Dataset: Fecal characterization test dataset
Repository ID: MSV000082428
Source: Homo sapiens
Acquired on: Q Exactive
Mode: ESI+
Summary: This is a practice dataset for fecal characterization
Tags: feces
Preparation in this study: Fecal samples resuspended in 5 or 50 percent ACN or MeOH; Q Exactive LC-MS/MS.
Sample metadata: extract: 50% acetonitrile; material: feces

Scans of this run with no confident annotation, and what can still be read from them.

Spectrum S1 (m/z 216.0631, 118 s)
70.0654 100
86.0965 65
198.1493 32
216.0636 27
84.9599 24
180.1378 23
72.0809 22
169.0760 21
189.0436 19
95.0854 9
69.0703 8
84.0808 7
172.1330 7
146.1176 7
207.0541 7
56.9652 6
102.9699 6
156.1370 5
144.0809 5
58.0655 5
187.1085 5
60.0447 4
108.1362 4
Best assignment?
Ion formula C10H11NNaO3+; adduct and structure open. Another ion of the same compound would help confirm this.

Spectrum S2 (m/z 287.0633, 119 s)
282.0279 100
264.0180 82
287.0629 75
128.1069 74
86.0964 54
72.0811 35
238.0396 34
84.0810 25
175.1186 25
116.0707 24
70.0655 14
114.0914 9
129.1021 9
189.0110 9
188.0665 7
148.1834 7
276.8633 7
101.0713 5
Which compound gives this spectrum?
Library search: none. Formula: undetermined. Fragments with one fitting formula: 116.0707 C5H10NO2+, 86.0964 C5H12N+, 84.0810 C5H10N+, 72.0811 C4H10N+, 70.0655 C4H8N+. Possible markers: 86.0964 (leucine or isoleucine immonium), 84.0810 (lysine or pipecolate immonium).

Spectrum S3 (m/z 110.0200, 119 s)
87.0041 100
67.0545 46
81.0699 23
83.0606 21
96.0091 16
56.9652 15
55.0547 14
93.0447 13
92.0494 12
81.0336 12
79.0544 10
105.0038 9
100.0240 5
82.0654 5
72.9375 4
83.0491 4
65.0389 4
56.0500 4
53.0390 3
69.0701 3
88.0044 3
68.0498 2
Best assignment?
Reads as magnesium adduct ion (MgC2H4N3O+). This scan alone may not settle the call.

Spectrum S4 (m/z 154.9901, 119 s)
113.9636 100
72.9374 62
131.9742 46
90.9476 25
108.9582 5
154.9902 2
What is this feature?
Reads as inorganic or metal-containing ion.

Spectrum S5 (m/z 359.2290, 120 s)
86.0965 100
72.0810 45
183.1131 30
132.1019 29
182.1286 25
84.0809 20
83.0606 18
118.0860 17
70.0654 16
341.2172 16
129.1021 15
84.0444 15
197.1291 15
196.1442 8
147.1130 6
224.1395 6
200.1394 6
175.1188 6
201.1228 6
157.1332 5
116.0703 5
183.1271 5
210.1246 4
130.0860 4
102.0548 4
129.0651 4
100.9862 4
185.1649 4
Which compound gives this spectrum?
Fragment formulas: 183.1131 C9H15N2O2+, 86.0965 C5H12N+, 72.0810 C4H10N+. [M+H]+ of C16H30N4O5; a weak lead is Gln-Val-Leu, CC(C)CC(NC(=O)C(NC(=O)C(N)CCC(N)=O)C(C)C)C(=O)O or something close to it.
Candidates for C16H30N4O5 [M+H]+, with the chance of each: Gln-Val-Leu, CC(C)CC(NC(=O)C(NC(=O)C(N)CCC(N)=O)C(C)C)C(=O)O: 0.17; Gln-Val-Ile, CCC(C)C(NC(=O)C(NC(=O)C(N)CCC(N)=O)C(C)C)C(=O)O: 0.10; Gln-Leu-Val, CC(C)CC(NC(=O)C(N)CCC(N)=O)C(=O)NC(C(=O)O)C(C)C: 0.05; something else: 0.68

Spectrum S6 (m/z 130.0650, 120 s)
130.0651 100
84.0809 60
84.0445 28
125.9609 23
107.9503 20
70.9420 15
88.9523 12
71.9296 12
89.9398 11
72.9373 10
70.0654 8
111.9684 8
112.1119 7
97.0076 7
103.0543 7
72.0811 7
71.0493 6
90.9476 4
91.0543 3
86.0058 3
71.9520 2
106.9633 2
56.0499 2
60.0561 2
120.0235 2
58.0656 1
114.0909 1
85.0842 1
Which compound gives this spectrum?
Best ion formula, uncertain: C9H8N+. The call may need more than this one scan. Much of the strong signal is not assigned to this ion.

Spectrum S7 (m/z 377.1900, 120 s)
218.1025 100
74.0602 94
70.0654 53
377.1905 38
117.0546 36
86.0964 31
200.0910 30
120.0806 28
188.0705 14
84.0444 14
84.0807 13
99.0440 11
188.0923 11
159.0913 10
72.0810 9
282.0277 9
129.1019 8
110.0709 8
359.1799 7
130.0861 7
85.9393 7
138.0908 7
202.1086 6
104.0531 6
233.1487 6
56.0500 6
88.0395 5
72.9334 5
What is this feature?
Main product ions: 218.1025 C9H16NO5+, 200.0910 C9H14NO4+, 117.0546 C5H9O3+, 86.0964 C5H12N+, 74.0602 C3H8NO+, 70.0654 C4H8N+. Ion C16H29N2O8+, likely [M+H]+ of C16H28N2O8; structure open.

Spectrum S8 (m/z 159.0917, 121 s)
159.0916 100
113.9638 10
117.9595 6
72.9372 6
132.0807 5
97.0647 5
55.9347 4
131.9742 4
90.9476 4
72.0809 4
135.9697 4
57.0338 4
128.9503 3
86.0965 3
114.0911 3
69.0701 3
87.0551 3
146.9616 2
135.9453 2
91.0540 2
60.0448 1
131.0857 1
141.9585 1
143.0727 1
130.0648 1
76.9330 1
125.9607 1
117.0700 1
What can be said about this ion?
Best ion formula, uncertain: C10H11N2+. The call may need more than this one scan.

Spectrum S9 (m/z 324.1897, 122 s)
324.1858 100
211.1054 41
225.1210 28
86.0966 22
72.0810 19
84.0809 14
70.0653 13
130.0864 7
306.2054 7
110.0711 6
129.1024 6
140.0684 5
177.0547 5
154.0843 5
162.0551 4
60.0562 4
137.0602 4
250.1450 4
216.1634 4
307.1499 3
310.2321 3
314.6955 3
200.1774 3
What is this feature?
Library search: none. Formula: undetermined. Fragments with one fitting formula: 130.0864 C6H12NO2+, 86.0966 C5H12N+, 84.0809 C5H10N+, 72.0810 C4H10N+, 70.0653 C4H8N+. Possible markers: 86.0966 (leucine or isoleucine immonium), 84.0809 (lysine or pipecolate immonium), 70.0653 (proline immonium).

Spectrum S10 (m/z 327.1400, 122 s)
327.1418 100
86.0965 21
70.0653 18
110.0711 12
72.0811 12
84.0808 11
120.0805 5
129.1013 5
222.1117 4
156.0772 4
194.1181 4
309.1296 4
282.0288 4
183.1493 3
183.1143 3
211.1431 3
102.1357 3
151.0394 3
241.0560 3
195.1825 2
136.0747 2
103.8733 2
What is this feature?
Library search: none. Formula candidates: C12H19N6O5+ 0.32. Losses from the precursor: H2O to 309.1296. Fragments with one fitting formula: 110.0711 C5H8N3+, 86.0965 C5H12N+, 84.0808 C5H10N+, 72.0811 C4H10N+, 70.0653 C4H8N+. Possible markers: 110.0711 (histidine immonium), 86.0965 (leucine or isoleucine immonium), 84.0808 (lysine or pipecolate immonium).

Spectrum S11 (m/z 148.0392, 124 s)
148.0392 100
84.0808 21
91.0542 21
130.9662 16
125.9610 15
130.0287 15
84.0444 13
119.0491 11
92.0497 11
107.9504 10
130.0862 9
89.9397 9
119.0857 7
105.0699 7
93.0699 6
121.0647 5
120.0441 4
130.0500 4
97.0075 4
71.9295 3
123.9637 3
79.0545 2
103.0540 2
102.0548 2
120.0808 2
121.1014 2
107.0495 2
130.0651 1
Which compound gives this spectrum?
Ion C8H6NO2+, likely [M+H]+ of C8H5NO2; structure open.

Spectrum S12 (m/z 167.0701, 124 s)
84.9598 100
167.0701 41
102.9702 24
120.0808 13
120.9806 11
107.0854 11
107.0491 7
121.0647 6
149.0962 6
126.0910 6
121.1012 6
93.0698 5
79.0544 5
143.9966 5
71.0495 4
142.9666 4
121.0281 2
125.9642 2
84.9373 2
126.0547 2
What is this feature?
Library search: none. Formula: undetermined. Fragments with one fitting formula: 121.0647 C8H9O+, 107.0854 C8H11+, 107.0491 C7H7O+, 93.0698 C7H9+, 79.0544 C6H7+.

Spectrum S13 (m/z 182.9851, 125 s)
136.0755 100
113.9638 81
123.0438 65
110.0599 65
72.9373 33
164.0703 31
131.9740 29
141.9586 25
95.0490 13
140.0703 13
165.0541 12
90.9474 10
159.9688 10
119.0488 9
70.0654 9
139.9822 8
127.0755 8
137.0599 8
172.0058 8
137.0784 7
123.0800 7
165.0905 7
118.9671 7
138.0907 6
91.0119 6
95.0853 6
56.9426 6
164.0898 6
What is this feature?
Reads as iron adduct ion (FeC5H7N2O2+).

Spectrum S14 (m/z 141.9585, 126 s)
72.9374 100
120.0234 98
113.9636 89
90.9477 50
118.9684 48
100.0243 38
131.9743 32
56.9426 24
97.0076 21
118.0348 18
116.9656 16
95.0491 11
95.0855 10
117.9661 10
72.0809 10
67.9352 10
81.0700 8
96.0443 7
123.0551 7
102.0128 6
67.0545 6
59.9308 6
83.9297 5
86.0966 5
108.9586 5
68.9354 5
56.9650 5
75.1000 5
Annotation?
Reads as inorganic or metal-containing ion.

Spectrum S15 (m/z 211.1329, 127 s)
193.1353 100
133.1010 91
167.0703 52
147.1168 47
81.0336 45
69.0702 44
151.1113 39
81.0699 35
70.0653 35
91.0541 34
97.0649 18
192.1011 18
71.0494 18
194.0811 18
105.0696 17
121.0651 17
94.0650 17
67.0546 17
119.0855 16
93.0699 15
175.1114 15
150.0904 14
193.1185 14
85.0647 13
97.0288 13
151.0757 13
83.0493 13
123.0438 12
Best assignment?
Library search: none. Formula: undetermined. Losses from the precursor: 2 H2O to 175.1114, C2H4O2 to 151.1113, CH2O2 + H2O to 147.1168. Fragments with one fitting formula: 147.1168 C11H15+, 133.1010 C10H13+, 81.0699 C6H9+, 81.0336 C5H5O+, 69.0702 C5H9+.

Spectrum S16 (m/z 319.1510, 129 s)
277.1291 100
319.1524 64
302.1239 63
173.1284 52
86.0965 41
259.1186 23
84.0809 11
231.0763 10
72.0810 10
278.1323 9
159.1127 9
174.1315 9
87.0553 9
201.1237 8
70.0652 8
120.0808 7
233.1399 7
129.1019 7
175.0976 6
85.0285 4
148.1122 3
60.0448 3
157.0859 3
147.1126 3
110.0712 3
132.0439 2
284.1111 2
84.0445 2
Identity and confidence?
Best ion formula, uncertain: C14H19N6O3+. This scan alone may not settle the call.

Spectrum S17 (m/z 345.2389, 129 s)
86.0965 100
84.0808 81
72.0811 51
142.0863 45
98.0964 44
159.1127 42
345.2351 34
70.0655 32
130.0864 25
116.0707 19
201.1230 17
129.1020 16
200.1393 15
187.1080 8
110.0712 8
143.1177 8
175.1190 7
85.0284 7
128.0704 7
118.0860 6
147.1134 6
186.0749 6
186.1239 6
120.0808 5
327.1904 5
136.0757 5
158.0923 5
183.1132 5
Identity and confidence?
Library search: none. Formula candidates: C17H33N2O5+ 0.11. Fragments with one fitting formula: 142.0863 C7H12NO2+, 98.0964 C6H12N+, 86.0965 C5H12N+, 84.0808 C5H10N+, 72.0811 C4H10N+. Possible markers: 86.0965 (leucine or isoleucine immonium), 84.0808 (lysine or pipecolate immonium).

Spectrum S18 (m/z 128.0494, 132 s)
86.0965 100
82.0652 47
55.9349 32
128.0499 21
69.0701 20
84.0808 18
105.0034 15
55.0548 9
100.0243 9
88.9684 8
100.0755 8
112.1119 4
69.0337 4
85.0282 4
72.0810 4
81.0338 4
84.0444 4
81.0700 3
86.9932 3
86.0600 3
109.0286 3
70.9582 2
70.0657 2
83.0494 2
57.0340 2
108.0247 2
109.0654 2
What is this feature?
Best ion formula, uncertain: C9H6N+. Another ion of the same compound would help confirm this. Much of the strong signal is not assigned to this ion.

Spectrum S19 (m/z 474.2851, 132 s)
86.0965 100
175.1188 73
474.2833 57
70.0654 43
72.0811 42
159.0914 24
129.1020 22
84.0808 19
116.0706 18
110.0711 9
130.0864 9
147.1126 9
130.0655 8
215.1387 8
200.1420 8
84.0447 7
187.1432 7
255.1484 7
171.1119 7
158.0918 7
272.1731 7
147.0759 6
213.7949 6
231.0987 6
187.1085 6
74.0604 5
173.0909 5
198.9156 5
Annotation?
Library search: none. Formula: undetermined. Fragments with one fitting formula: 159.0914 C10H11N2+, 129.1020 C6H13N2O+, 86.0965 C5H12N+, 72.0811 C4H10N+, 70.0654 C4H8N+. Possible markers: 159.0914 (tryptophan immonium), 86.0965 (leucine or isoleucine immonium), 70.0654 (proline immonium).
